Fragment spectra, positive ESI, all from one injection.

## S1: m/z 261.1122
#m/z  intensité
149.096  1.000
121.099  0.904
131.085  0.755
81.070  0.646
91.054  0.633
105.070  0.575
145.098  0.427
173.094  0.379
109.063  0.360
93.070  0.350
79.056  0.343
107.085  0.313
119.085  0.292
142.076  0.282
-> C15H17O4+; most likely C15H16O4 as [M+H]+. No structure assigned. This scan alone may not settle the call. RT = 5.2 min.
Peak formulas, by exact mass: 173.094 C12H13O+; 149.096 C10H13O+; 119.085 C9H11+; 109.063 C7H9O+; 107.085 C8H11+; 105.070 C8H9+; 93.070 C7H9+; 91.054 C7H7+; 81.070 C6H9+

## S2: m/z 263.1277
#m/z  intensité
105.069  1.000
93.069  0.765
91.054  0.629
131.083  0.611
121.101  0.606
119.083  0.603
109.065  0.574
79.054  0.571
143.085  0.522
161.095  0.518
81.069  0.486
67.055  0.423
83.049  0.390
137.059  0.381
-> C15H19O4+; most likely C15H18O4 as [M+H]+. No structure assigned. RT = 5.1 min.
Peak formulas, by exact mass: 161.095 C11H13O+; 143.085 C11H11+; 137.059 C8H9O2+; 109.065 C7H9O+; 105.069 C8H9+; 93.069 C7H9+; 91.054 C7H7+; 83.049 C5H7O+; 81.069 C6H9+; 79.054 C6H7+; 67.055 C5H7+

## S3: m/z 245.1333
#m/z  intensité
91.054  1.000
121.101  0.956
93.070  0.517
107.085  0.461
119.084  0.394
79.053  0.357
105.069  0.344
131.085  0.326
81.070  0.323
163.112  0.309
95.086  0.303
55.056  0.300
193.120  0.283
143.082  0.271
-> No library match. Candidate ion formulas, none certain: C19H17+ (score 0.13, explains 66%). Small ions: 107.085 C8H11+, 95.086 C7H11+, 93.070 C7H9+, 81.070 C6H9+. RT = 5.0 min

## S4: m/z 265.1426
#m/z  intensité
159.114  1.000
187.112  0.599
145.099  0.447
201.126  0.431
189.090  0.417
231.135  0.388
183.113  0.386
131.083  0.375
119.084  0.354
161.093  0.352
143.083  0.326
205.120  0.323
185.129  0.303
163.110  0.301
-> C15H21O4+; most likely C15H20O4 as [M+H]+. No structure assigned. Some main peaks are unassigned, so the spectrum may be mixed. RT = 5.0 min

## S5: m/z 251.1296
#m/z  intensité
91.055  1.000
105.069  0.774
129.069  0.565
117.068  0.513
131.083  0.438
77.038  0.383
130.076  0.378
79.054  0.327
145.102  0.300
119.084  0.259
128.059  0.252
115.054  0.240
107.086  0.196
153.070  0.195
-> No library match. Candidate ion formulas, none certain: C11H23O4S+ (score 0.30, explains 84%). Small ions: 115.054 C9H7+, 107.086 C8H11+, 91.055 C7H7+, 79.054 C6H7+, 77.038 C6H5+. RT = 5.0 min

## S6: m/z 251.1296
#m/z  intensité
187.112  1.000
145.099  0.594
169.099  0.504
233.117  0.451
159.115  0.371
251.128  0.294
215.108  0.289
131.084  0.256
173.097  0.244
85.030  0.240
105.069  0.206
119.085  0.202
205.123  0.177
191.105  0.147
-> Tentative composition C14H19O4+. RT = 5.0 min.
Peak formulas, by exact mass: 251.128 C14H19O4+ precursor; 233.117 C14H17O3+; 215.108 C14H15O2+; 205.123 C13H17O2+; 191.105 C12H15O2+; 187.112 C13H15O+; 173.097 C12H13O+; 169.099 C13H13+; 159.115 C12H15+; 119.085 C9H11+; 105.069 C8H9+

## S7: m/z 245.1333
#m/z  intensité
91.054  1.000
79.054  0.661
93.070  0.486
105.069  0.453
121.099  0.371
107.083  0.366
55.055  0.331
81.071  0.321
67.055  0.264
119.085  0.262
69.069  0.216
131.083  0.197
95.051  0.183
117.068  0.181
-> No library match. Candidate ion formulas, none certain: C19H17+ (score 0.18, explains 79%). Small ions: 93.070 C7H9+, 81.071 C6H9+, 79.054 C6H7+, 69.069 C5H9+, 67.055 C5H7+, 55.055 C4H7+. RT = 5.0 min

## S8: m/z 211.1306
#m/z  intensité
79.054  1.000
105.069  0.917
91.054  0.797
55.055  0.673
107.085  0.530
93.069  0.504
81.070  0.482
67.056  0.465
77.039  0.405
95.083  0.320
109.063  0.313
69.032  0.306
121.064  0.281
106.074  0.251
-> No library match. No formula scored well. Small ions: 107.085 C8H11+, 93.069 C7H9+, 91.054 C7H7+, 55.055 C4H7+. RT = 5.4 min

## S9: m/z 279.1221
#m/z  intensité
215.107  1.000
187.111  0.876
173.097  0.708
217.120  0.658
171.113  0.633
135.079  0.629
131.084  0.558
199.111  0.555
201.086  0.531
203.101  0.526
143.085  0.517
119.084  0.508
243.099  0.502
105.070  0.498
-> C15H19O5+; most likely C15H18O5 as [M+H]+. No structure assigned. RT = 5.3 min.
Peak formulas, by exact mass: 243.099 C15H15O3+; 217.120 C14H17O2+; 215.107 C14H15O2+; 199.111 C14H15O+; 187.111 C13H15O+; 173.097 C12H13O+; 143.085 C11H11+; 135.079 C9H11O+; 119.084 C9H11+; 105.070 C8H9+

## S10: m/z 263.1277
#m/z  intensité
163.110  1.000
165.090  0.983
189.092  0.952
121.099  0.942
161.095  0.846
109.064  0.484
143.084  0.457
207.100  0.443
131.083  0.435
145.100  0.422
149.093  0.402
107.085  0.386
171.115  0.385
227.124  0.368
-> C15H19O4+; most likely C15H18O4 as [M+H]+. No structure assigned. RT = 5.1 min.
Peak formulas, by exact mass: 207.100 C12H15O3+; 189.092 C12H13O2+; 171.115 C13H15+; 165.090 C10H13O2+; 163.110 C11H15O+; 161.095 C11H13O+; 143.084 C11H11+; 109.064 C7H9O+; 107.085 C8H11+
Possible structures for C15H18O4 [M+H]+ (probability): 0.12 Helenalin, C=C1C(=O)OC2CC(C)C3C=CC(=O)C3(C)C(O)C12; 0.03 CC1=C2C3OC(=O)C(C)C3CCC3(C)OC23C(=O)C1; 0.85 not listed

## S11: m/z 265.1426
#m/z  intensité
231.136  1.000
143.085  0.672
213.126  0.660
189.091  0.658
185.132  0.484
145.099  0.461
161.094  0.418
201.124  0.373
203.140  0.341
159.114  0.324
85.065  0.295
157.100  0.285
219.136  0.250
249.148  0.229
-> The ion is C15H21O4+. RT = 5.3 min

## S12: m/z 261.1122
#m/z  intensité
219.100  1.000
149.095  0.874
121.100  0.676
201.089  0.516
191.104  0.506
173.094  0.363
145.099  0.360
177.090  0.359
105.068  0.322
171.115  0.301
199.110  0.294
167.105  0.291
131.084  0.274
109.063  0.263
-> Tentative composition C15H17O4+. RT = 5.2 min.
Peak formulas, by exact mass: 219.100 C13H15O3+; 201.089 C13H13O2+; 199.110 C14H15O+; 191.104 C12H15O2+; 177.090 C11H13O2+; 173.094 C12H13O+; 171.115 C13H15+; 149.095 C10H13O+; 109.063 C7H9O+; 105.068 C8H9+

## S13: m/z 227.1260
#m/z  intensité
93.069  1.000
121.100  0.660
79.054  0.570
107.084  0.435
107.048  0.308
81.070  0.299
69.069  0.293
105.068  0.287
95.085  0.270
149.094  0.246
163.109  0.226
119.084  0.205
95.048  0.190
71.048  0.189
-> C12H19O4+; most likely C12H18O4 as [M+H]+. No structure assigned. RT = 5.1 min.
Peak formulas, by exact mass: 149.094 C10H13O+; 119.084 C9H11+; 107.084 C8H11+; 107.048 C7H7O+; 105.068 C8H9+; 95.085 C7H11+; 95.048 C6H7O+; 93.069 C7H9+; 81.070 C6H9+; 79.054 C6H7+; 71.048 C4H7O+; 69.069 C5H9+

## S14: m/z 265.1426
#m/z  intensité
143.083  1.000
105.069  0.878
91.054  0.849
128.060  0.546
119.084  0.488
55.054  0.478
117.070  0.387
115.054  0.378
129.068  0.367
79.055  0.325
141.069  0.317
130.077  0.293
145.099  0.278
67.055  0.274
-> C15H21O4+; most likely C15H20O4 as [M+H]+. No structure assigned. Likely class: Prenol lipids. RT = 5.3 min.
Peak formulas, by exact mass: 141.069 C11H9+; 119.084 C9H11+; 117.070 C9H9+; 115.054 C9H7+; 105.069 C8H9+; 91.054 C7H7+; 79.055 C6H7+; 67.055 C5H7+; 55.054 C4H7+
Possible structures for C15H20O4 [M+H]+ (probability): 0.28 C=C1C(=O)OCC1CC=C(C)CC1CC(C)C(=O)O1; 0.72 not listed

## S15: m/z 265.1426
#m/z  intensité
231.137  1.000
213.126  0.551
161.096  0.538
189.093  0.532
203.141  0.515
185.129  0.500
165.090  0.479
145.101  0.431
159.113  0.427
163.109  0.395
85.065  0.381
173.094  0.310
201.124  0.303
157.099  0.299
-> The ion is C15H21O4+. RT = 5.2 min.
Peak formulas, by exact mass: 203.141 C14H19O+; 173.094 C12H13O+; 165.090 C10H13O2+; 161.096 C11H13O+; 157.099 C12H13+; 85.065 C5H9O+

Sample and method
Sample origin: Sarcandra hainanensis
Instrument: 6520B Q-TOF LC/MS
Material: plant extract
Data set: UPLC-MS/MS data of Sarcandra hainanensis extract
Repository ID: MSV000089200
